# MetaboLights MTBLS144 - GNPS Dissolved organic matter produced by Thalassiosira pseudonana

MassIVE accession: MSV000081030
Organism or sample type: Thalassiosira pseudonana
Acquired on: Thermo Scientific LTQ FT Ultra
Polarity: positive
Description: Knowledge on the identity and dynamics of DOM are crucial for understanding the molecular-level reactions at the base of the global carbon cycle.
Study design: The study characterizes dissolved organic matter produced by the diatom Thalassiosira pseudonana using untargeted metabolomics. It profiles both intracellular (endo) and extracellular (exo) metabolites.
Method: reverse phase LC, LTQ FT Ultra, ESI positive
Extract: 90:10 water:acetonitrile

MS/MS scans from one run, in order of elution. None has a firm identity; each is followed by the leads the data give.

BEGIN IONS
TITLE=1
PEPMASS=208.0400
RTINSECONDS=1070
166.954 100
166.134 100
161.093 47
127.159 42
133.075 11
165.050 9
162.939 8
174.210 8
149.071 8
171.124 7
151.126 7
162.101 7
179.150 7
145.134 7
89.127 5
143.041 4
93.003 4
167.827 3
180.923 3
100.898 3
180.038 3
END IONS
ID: Reads as inorganic or metal-containing ion. A better scan would help confirm this. Confidence 0.76.

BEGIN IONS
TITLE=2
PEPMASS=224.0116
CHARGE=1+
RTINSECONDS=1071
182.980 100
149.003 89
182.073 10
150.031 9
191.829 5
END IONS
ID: Reads as inorganic or metal-containing ion. A better scan would help confirm this. Confidence 0.78.

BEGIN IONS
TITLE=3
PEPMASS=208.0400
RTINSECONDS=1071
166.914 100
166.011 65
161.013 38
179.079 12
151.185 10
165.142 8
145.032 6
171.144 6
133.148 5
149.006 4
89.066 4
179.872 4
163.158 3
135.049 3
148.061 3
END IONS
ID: Reads as inorganic or metal-containing ion. A better scan would help confirm this. Confidence 0.76.

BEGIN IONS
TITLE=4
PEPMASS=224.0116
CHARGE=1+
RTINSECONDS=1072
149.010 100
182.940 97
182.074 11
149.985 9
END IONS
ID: Reads as inorganic or metal-containing ion. A better scan would help confirm this. Confidence 0.78.

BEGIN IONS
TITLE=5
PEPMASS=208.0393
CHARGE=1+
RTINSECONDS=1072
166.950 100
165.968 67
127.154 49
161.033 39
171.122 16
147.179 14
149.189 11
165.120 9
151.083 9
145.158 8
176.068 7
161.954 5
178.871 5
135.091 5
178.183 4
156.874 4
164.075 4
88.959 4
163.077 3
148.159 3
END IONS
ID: Reads as inorganic or metal-containing ion. A better scan would help confirm this. Confidence 0.77.

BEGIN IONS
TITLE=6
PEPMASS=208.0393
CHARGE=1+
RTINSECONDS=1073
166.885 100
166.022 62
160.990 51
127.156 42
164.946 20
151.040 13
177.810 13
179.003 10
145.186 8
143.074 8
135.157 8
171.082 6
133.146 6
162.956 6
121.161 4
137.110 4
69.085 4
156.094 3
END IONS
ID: Reads as inorganic or metal-containing ion. A better scan would help confirm this. Confidence 0.75.

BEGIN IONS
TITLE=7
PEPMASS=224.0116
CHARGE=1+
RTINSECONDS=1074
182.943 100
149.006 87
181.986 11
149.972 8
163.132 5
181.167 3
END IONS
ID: Reads as inorganic or metal-containing ion. A better scan would help confirm this. Confidence 0.78.

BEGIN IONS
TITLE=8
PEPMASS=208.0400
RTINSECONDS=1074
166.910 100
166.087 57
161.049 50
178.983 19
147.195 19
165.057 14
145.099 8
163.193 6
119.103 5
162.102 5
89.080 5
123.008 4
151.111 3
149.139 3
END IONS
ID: Reads as inorganic or metal-containing ion. A better scan would help confirm this. Confidence 0.78.

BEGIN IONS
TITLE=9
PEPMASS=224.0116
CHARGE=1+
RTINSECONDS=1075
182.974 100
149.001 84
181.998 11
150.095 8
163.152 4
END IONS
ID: Reads as inorganic or metal-containing ion. A better scan would help confirm this. Confidence 0.78.

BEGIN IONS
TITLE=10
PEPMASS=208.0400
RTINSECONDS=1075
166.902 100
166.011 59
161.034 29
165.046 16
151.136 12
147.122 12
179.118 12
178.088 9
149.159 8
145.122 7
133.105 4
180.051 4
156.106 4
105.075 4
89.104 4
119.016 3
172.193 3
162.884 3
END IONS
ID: Reads as inorganic or metal-containing ion. A better scan would help confirm this. Confidence 0.78.

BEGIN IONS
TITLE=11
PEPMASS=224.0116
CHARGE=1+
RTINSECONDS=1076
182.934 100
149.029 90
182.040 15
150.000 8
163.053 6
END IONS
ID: Reads as inorganic or metal-containing ion. A better scan would help confirm this. Confidence 0.78.

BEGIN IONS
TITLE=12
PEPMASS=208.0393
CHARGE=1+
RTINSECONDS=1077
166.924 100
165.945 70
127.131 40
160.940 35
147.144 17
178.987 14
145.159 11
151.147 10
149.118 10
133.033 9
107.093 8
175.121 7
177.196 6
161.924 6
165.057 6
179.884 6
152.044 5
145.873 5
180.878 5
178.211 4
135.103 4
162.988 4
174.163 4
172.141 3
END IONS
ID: Reads as inorganic or metal-containing ion. A better scan would help confirm this. Confidence 0.78.

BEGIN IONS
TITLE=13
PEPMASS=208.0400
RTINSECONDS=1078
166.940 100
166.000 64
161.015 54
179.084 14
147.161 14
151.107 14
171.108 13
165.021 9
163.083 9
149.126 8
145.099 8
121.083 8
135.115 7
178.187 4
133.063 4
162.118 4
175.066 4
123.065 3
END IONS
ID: Reads as inorganic or metal-containing ion. A better scan would help confirm this. Confidence 0.78.

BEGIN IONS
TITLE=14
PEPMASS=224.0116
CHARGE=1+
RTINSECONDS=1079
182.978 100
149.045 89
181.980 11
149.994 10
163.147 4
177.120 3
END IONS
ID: Reads as inorganic or metal-containing ion. A better scan would help confirm this. Confidence 0.78.

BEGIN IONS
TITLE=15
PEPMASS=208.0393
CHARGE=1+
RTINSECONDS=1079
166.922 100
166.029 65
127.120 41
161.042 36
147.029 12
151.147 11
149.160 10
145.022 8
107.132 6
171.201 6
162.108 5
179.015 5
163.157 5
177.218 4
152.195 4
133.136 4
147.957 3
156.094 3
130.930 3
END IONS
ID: Reads as inorganic or metal-containing ion. A better scan would help confirm this. Confidence 0.78.

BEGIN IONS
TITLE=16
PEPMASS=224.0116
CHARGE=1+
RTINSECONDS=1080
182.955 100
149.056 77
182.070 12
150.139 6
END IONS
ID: Reads as inorganic or metal-containing ion. A better scan would help confirm this. Confidence 0.78.

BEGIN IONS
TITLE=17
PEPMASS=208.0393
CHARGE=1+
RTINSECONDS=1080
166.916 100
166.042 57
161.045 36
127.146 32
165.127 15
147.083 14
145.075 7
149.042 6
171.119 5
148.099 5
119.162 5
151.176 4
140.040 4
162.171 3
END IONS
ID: Reads as inorganic or metal-containing ion. A better scan would help confirm this. Confidence 0.74.

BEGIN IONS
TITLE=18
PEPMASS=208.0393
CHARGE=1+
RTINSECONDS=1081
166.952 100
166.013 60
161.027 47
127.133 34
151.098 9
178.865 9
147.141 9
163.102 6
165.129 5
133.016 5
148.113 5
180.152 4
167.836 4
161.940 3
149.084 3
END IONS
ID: Reads as inorganic or metal-containing ion. A better scan would help confirm this. Confidence 0.78.

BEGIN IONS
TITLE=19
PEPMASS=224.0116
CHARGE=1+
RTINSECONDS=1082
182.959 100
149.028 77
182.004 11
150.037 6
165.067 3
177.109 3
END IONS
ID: Reads as inorganic or metal-containing ion. A better scan would help confirm this. Confidence 0.78.
